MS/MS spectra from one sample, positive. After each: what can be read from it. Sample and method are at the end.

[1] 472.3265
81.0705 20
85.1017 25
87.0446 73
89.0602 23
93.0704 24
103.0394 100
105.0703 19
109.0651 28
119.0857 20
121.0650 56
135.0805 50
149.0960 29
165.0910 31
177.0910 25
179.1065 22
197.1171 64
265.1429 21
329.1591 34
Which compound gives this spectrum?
Tentatively CCCCCCCCCc1ccc(OCCOCCOCCOCCOCC(=O)O)cc1 or a related isomer (C25H42O7, [M+NH4]+). (p = 0.52). Retention time: 10.6 min.
Structure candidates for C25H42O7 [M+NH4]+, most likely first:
CCCCCCCCCc1ccc(OCCOCCOCCOCCOCC(=O)O)cc1, p=0.21
CCC(C)CCC(CC)c1ccc(OCCOCCOCCOCCOCC(=O)O)cc1, p=0.09
CCCCCCC(C)(C)c1ccc(OCCOCCOCCOCCOCC(=O)O)cc1 (in silico), p=0.05
none of these, p=0.65
Annotated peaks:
81.0705: C6H9+
85.1017: C6H13+
87.0446: C4H7O2+
93.0704: C7H9+
103.0394: C4H7O3+
105.0703: C8H9+
109.0651: C7H9O+
119.0857: C9H11+
121.0650: C8H9O+
149.0960: C10H13O+
165.0910: C10H13O2+
177.0910: C11H13O2+
179.1065: C11H15O2+
197.1171: C11H17O3+
329.1591: C16H25O7+

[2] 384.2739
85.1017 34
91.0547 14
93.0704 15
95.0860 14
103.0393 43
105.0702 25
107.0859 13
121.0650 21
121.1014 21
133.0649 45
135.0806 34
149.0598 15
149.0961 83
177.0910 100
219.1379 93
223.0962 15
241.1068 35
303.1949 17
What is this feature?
Likely formula C21H34O5 ([M+NH4]+, ion C21H38NO5+). (p = 0.77). Retention time: 10.6 min.
Annotated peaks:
85.1017: C6H13+
91.0547: C7H7+
93.0704: C7H9+
95.0860: C7H11+
103.0393: C4H7O3+
105.0702: C8H9+
107.0859: C8H11+
121.0650: C8H9O+
133.0649: C9H9O+
149.0598: C9H9O2+
149.0961: C10H13O+
177.0910: C11H13O2+
241.1068: C12H17O5+
303.1949: C19H27O3+ (loss of C2H11NO2)

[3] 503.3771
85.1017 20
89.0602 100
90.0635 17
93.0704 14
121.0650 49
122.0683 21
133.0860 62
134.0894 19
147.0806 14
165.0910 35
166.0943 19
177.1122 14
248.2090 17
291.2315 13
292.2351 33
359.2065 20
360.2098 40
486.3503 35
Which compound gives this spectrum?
Best ion formula, uncertain: C27H52NO7+. What was isolated is the M+1 isotope of that ion. (p = 0.67). Retention time: 10.6 min.

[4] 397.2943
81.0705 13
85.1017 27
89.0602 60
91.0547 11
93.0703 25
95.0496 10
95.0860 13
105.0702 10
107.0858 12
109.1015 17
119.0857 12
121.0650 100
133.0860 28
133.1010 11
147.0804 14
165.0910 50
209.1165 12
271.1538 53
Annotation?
Tentatively nonoxynol 4, CCCCCCCCCc1ccc(OCCOCCOCCOCCO)cc1 or a related isomer (C23H40O5, [M+H]+). (p = 0.51). Retention time: 10.6 min.
Structure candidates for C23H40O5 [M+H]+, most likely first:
CCCCCCC(C)(C)c1ccc(OCCOCCOCCOCCO)cc1, p=0.25
nonoxynol 4, CCCCCCCCCc1ccc(OCCOCCOCCOCCO)cc1, p=0.19
none of these, p=0.56
Annotated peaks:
81.0705: C6H9+
85.1017: C6H13+
91.0547: C7H7+
93.0703: C7H9+
95.0496: C6H7O+
95.0860: C7H11+
105.0702: C8H9+
107.0858: C8H11+
109.1015: C8H13+
119.0857: C9H11+
121.0650: C8H9O+
147.0804: C10H11O+
165.0910: C10H13O2+
209.1165: C12H17O3+
271.1538: C14H23O5+

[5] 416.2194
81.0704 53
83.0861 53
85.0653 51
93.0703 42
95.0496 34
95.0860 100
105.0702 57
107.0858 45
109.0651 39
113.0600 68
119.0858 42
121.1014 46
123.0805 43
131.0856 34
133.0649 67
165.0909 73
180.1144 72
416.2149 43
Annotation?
Candidate ion formulas, none certain: C20H35NO6P+ (100% of fragment height). Assuming C20H35NO6P+: fragments: 165.0909 C10H13O2+, 133.0649 C9H9O+, 119.0858 C9H11+, 113.0600 C6H9O2+, 109.0651 C7H9O+, 107.0858 C8H11+, 105.0702 C8H9+, 95.0860 C7H11+, 95.0496 C6H7O+, 93.0703 C7H9+, 85.0653 C5H9O+, 83.0861 C6H11+, 81.0704 C6H9+. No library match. Retention time: 10.8 min.

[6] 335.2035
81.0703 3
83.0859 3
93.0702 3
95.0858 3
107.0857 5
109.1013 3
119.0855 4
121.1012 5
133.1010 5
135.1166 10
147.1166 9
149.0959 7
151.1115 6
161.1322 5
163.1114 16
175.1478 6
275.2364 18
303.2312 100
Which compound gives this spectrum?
Small ions: 163.1114 C11H15O+, 151.1115 C10H15O+, 149.0959 C10H13O+, 147.1166 C11H15+, 135.1166 C10H15+, 107.0857 C8H11+. Candidate ion formulas, none certain: C20H31O2S+ (100% of fragment height). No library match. Retention time: 10.9 min.

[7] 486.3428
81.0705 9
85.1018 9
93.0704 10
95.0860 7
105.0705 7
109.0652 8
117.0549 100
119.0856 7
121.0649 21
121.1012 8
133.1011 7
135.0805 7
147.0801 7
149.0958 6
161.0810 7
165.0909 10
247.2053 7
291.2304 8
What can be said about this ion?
Tentatively CCCCCCCCCc1ccc(OCCOCCOCCOCCOCC(=O)OC)cc1 or a related isomer (C26H44O7, [M+NH4]+). (p = 0.51). Retention time: 11.0 min.
Annotated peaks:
81.0705: C6H9+
85.1018: C6H13+
93.0704: C7H9+
95.0860: C7H11+
105.0705: C8H9+
109.0652: C7H9O+
117.0549: C5H9O3+
119.0856: C9H11+
121.0649: C8H9O+
147.0801: C10H11O+
149.0958: C10H13O+
161.0810: C7H13O4+
165.0909: C10H13O2+
247.2053: C17H27O+

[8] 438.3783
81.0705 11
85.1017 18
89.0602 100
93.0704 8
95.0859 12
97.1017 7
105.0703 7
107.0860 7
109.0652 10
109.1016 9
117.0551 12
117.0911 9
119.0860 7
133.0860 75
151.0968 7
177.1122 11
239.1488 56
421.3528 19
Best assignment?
Likely formula C23H48O6 ([M+NH4]+, ion C23H52NO6+). Likely class: Organooxygen compounds. (p = 0.79). Retention time: 11.0 min.
Structure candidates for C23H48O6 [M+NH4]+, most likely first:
2-[2-[2-[2-(2-tridecoxyethoxy)ethoxy]ethoxy]ethoxy]ethanol, CCCCCCCCCCCCCOCCOCCOCCOCCOCCO, p=0.38
none of these, p=0.62
Annotated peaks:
81.0705: C6H9+
85.1017: C6H13+
93.0704: C7H9+
95.0859: C7H11+
97.1017: C7H13+
105.0703: C8H9+
107.0860: C8H11+
109.0652: C7H9O+
109.1016: C8H13+
117.0551: C5H9O3+
117.0911: C6H13O2+
119.0860: C9H11+
151.0968: C6H15O4+
239.1488: C10H23O6+
421.3528: C23H49O6+ (loss of NH3)

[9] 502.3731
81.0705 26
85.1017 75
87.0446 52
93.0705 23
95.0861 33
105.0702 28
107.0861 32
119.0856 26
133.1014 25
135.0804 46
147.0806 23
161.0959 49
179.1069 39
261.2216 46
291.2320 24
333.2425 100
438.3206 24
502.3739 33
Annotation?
Best ion formula, uncertain: C27H52NO7+. The call may need more than this one scan. (p = 0.57). Retention time: 11.0 min.
Annotated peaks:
81.0705: C6H9+
85.1017: C6H13+
87.0446: C4H7O2+
93.0705: C7H9+
95.0861: C7H11+
105.0702: C8H9+
107.0861: C8H11+
119.0856: C9H11+
147.0806: C10H11O+
161.0959: C11H13O+
179.1069: C11H15O2+
261.2216: C18H29O+
438.3206: C25H44NO5+ (loss of C2H8O2)
502.3739: precursor

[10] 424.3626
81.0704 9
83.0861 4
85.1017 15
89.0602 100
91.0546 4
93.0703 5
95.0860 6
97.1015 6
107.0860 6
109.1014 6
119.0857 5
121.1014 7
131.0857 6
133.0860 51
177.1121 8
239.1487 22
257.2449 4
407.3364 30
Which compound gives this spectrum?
Likely Laureth-5, CCCCCCCCCCCCOCCOCCOCCOCCOCCO or a close isomer (C22H46O6, [M+NH4]+). Likely class: Organooxygen compounds. (p = 0.78). Retention time: 11.0 min.
Structure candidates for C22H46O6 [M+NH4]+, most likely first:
Laureth-5, CCCCCCCCCCCCOCCOCCOCCOCCOCCO, p=0.78
none of these, p=0.22
Annotated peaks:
81.0704: C6H9+
83.0861: C6H11+
85.1017: C6H13+
91.0546: C7H7+
93.0703: C7H9+
95.0860: C7H11+
97.1015: C7H13+
107.0860: C8H11+
109.1014: C8H13+
119.0857: C9H11+
239.1487: C10H23O6+
407.3364: C22H47O6+ (loss of NH3)

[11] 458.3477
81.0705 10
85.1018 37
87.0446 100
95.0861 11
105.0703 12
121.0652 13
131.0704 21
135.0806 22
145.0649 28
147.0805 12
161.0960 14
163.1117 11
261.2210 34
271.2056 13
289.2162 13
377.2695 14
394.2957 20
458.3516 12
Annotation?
Candidate ion formulas, none certain: C25H48NO6+ (77% of fragment height). Assuming C25H48NO6+: fragments: 394.2957 C23H40NO4+, 377.2695 C23H37O4+, 163.1117 C11H15O+, 161.0960 C11H13O+, 147.0805 C10H11O+, 145.0649 C10H9O+, 131.0704 C6H11O3+, 121.0652 C8H9O+, 105.0703 C8H9+, 95.0861 C7H11+, 87.0446 C4H7O2+, 85.1018 C6H13+, 81.0705 C6H9+. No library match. Retention time: 11.0 min.

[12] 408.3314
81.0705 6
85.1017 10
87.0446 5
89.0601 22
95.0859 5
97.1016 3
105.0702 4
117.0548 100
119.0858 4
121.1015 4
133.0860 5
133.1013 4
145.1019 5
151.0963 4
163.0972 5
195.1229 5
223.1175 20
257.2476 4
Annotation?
Tentatively methyl 2-[2-[2-(2-dodecoxyethoxy)ethoxy]ethoxy]acetate, CCCCCCCCCCCCOCCOCCOCCOCC(=O)OC or a related isomer (C21H42O6, [M+NH4]+). Likely class: Carboxylic acids and derivatives. (p = 0.69). Retention time: 11.1 min.
Structure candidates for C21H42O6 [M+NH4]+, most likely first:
methyl 2-[2-[2-(2-dodecoxyethoxy)ethoxy]ethoxy]acetate, CCCCCCCCCCCCOCCOCCOCCOCC(=O)OC, p=0.69
none of these, p=0.31
Annotated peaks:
81.0705: C6H9+
85.1017: C6H13+
87.0446: C4H7O2+
95.0859: C7H11+
105.0702: C8H9+
117.0548: C5H9O3+
163.0972: C7H15O4+
195.1229: C8H19O5+
223.1175: C9H19O6+

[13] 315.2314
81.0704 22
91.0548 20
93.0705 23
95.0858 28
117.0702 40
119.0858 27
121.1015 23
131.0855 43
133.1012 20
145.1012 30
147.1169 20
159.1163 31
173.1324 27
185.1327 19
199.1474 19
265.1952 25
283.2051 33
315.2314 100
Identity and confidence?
Tentatively the lipid FA 20:5;O methyl ester (C21H32O3, [M+H-H2O]+). (p = 0.84). Retention time: 11.2 min.
Annotated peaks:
81.0704: C6H9+
91.0548: C7H7+
93.0705: C7H9+
95.0858: C7H11+
117.0702: C9H9+
119.0858: C9H11+
147.1169: C11H15+
159.1163: C12H15+
173.1324: C13H17+
185.1327: C14H17+
199.1474: C15H19+
265.1952: C20H25+ (loss of CH6O2)
283.2051: C20H27O+ (loss of CH4O)
315.2314: precursor

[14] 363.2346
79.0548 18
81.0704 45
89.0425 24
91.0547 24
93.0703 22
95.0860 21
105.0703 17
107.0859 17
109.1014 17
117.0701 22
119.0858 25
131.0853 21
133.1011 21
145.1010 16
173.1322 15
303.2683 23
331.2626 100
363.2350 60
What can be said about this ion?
Candidate ion formulas, none certain: C22H35O2S+ (100% of fragment height). Assuming C22H35O2S+: peaks explained: 331.2626 C22H35O2+, 303.2683 C21H35O+, 173.1322 C13H17+, 119.0858 C9H11+, 117.0701 C9H9+, 109.1014 C8H13+, 107.0859 C8H11+, 105.0703 C8H9+, 95.0860 C7H11+, 93.0703 C7H9+, 91.0547 C7H7+, 89.0425 C4H9S+, 81.0704 C6H9+, 79.0548 C6H7+. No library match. Retention time: 11.2 min.

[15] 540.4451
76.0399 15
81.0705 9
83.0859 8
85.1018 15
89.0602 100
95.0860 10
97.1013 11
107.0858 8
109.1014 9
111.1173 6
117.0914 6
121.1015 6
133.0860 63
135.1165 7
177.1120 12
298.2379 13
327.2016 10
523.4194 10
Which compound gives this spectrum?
Likely formula C28H58O8 ([M+NH4]+, ion C28H62NO8+). Likely class: Organooxygen compounds. This scan alone may not settle the call. (p = 0.86). Retention time: 11.2 min.
Structure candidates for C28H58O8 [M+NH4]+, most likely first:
CCCCCCCCCCCCCCOCCOCCOCCOCCOCCOCCOCCO, p=0.42
none of these, p=0.58
Annotated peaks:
81.0705: C6H9+
83.0859: C6H11+
85.1018: C6H13+
95.0860: C7H11+
97.1013: C7H13+
107.0858: C8H11+
109.1014: C8H13+
111.1173: C8H15+
117.0914: C6H13O2+
135.1165: C10H15+
327.2016: C14H31O8+
523.4194: C28H59O8+ (loss of NH3)

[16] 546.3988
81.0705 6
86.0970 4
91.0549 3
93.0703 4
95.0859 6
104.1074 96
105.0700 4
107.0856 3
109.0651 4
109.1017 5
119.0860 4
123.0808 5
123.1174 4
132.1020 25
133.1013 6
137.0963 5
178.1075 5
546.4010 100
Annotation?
Small ions: 137.0963 C9H13O+, 132.1020 C6H14NO2+, 109.1017 C8H13+, 104.1074 C5H14NO+, 95.0859 C7H11+. Often a marker: 104.1074 (choline); isomers are possible. Candidate ion formulas, none certain: C29H56NO8+ (92% of fragment height). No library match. Retention time: 11.2 min.

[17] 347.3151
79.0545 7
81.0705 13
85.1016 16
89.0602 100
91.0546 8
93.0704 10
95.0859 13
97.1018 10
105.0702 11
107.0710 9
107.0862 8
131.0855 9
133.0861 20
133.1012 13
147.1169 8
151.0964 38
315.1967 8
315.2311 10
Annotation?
Tentatively 2-[2-(2-tetradecoxyethoxy)ethoxy]ethanol, CCCCCCCCCCCCCCOCCOCCOCCO or a related isomer (C20H42O4, [M+H]+). Likely class: Organooxygen compounds. (p = 0.67). Retention time: 11.3 min.
Structure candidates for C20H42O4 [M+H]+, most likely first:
2-[2-(2-tetradecoxyethoxy)ethoxy]ethanol, CCCCCCCCCCCCCCOCCOCCOCCO, p=0.67
none of these, p=0.33
Annotated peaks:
79.0545: C6H7+
81.0705: C6H9+
85.1016: C6H13+
91.0546: C7H7+
93.0704: C7H9+
95.0859: C7H11+
97.1018: C7H13+
105.0702: C8H9+
107.0710: C4H11O3+
107.0862: C8H11+
147.1169: C11H15+
151.0964: C6H15O4+

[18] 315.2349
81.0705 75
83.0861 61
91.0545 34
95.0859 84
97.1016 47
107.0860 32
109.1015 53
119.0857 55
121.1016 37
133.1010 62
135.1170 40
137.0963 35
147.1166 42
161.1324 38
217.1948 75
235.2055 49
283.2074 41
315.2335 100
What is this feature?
Candidate ion formulas, none certain: C18H35O2S+ (91% of fragment height). Assuming C18H35O2S+: main product ions: 235.2055 C16H27O+, 217.1948 C16H25+, 161.1324 C12H17+, 147.1166 C11H15+, 137.0963 C9H13O+, 135.1170 C10H15+, 119.0857 C9H11+, 109.1015 C8H13+, 107.0860 C8H11+, 97.1016 C7H13+, 95.0859 C7H11+, 91.0545 C7H7+, 83.0861 C6H11+, 81.0705 C6H9+. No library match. Retention time: 11.3 min.

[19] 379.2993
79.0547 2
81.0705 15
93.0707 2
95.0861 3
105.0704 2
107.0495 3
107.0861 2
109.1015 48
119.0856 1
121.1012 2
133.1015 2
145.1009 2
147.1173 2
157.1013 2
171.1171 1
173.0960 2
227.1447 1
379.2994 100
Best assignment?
Best ion formula, uncertain: C27H39O+. The call may need more than this one scan. (p = 0.57). Retention time: 12.1 min.
Annotated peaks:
81.0705: C6H9+
95.0861: C7H11+
107.0495: C7H7O+
107.0861: C8H11+
109.1015: C8H13+
379.2994: precursor

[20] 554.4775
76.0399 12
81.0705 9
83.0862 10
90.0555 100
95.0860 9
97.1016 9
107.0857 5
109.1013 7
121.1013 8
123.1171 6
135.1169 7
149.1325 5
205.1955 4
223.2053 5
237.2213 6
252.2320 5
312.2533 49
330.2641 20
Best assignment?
Tentatively CC(C)CCCCCCCCCCCC(=O)OC(CCCCCCCCCCC(C)C)CC(=O)NCC(=O)O or a related isomer (C33H63NO5, [M+H]+). (p = 0.52). Retention time: 12.2 min.
Structure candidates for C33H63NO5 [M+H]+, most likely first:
Topostin B-553, CCCCCCCCCCCCCC(CC(=O)NCC(=O)O)OC(=O)CCCCCCCCCCCC(C)C, p=0.10
CC(C)CCCCCCCCCCCC(=O)OC(CCCCCCCCCCC(C)C)CC(=O)NCC(=O)O, p=0.05
none of these, p=0.85
Annotated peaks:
76.0399: C2H6NO2+
81.0705: C6H9+
83.0862: C6H11+
90.0555: C3H8NO2+
95.0860: C7H11+
97.1016: C7H13+
107.0857: C8H11+
109.1013: C8H13+
123.1171: C9H15+
135.1169: C10H15+
149.1325: C11H17+
223.2053: C15H27O+
237.2213: C16H29O+
252.2320: C16H30NO+
312.2533: C18H34NO3+
330.2641: C18H36NO4+

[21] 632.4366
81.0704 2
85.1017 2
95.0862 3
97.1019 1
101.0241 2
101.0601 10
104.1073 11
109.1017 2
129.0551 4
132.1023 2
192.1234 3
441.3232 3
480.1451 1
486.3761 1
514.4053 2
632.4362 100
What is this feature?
Small ions: 132.1023 C6H14NO2+, 129.0551 C6H9O3+, 109.1017 C8H13+, 104.1073 C5H14NO+, 101.0601 C5H9O2+, 85.1017 C6H13+, 81.0704 C6H9+. Often a marker: 104.1073 (choline); isomers are possible. Formula: undetermined. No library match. Retention time: 12.3 min.

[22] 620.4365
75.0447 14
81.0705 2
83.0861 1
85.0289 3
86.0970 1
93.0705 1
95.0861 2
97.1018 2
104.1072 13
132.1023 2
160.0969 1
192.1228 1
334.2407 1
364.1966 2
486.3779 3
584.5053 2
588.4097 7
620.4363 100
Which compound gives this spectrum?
Best ion formula, uncertain: C32H62NO10+. The call may need more than this one scan. (p = 0.51). Retention time: 12.4 min.
Annotated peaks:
75.0447: C3H7O2+
81.0705: C6H9+
83.0861: C6H11+
85.0289: C4H5O2+
93.0705: C7H9+
95.0861: C7H11+
97.1018: C7H13+
160.0969: C7H14NO3+
192.1228: C8H18NO4+
364.1966: C16H30NO8+
486.3779: C27H52NO6+
588.4097: C31H58NO9+ (loss of CH4O)
620.4363: precursor

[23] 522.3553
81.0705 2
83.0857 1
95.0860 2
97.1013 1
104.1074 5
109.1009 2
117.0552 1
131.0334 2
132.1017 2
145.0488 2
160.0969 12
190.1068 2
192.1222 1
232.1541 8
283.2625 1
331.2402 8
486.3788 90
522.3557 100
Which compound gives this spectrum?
Mass differences fit HCl to 486.3788. Small ions: 160.0969 C7H14NO3+, 104.1074 C5H14NO+. Formula: undetermined. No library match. Retention time: 12.9 min.

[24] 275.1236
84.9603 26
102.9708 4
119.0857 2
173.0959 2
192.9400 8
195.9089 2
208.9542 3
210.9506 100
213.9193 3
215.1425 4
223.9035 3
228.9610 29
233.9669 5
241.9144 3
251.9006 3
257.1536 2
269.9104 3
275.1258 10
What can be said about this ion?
Best ion formula, uncertain: C11H19N2O6+. The call may need more than this one scan. Much of the strong signal is not assigned to this ion. Retention time: 13.1 min.

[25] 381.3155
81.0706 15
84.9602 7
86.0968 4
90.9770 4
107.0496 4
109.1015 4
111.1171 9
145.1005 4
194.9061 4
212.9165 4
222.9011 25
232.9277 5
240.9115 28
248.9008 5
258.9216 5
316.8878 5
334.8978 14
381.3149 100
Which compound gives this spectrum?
Small ions: 111.1171 C8H15+, 109.1015 C8H13+, 107.0496 C7H7O+, 86.0968 C5H12N+. Formula: undetermined. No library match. Retention time: 13.1 min.

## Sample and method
Source given for the study: environmental samples
MS platform: Q Exactive
Study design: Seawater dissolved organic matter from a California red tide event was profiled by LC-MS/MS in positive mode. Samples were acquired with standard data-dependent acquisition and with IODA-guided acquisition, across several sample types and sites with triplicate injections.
Material: seawater dissolved organic matter
Method: IODA acquisition, positive mode
Project: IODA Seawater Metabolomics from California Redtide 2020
Keywords: DOM, Redtide, California, IODA, DDA, LC-MS/MS
Repository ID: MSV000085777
